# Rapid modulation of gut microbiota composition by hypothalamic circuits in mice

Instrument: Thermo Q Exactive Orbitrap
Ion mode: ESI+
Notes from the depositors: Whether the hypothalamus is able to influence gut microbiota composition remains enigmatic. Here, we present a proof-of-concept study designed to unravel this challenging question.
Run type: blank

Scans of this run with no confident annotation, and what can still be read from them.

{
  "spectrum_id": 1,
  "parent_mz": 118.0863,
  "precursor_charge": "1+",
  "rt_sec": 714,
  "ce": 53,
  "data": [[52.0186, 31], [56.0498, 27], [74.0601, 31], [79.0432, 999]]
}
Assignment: Ion formula C5H12NO2+; adduct and structure open. Much of the strong signal is not assigned to this ion.

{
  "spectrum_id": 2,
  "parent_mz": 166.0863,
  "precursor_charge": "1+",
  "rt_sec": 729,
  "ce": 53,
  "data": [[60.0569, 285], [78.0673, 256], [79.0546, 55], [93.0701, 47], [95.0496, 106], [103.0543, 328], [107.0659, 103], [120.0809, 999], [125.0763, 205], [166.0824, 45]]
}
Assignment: [M+H]+ of C9H11NO2; best candidate, uncertain: Phenylalanine, NC(Cc1ccccc1)C(=O)O. Confidence 0.52.
Ranked candidates for C9H11NO2 [M+H]+: Phenylalanine, NC(Cc1ccccc1)C(=O)O, p=0.52; other, p=0.48
Annotated peaks: 79.0546 C6H7+ (loss of C3H5NO2); 93.0701 C7H9+ (loss of C2H3NO2); 95.0496 C6H7O+ (loss of C3H5NO); 103.0543 C8H7+ (loss of CH5NO2); 120.0809 C8H10N+ (loss of CH2O2)

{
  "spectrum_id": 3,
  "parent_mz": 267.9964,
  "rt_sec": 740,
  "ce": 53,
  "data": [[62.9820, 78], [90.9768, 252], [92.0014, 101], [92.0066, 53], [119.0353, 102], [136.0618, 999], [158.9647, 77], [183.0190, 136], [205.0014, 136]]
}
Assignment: Unassigned.
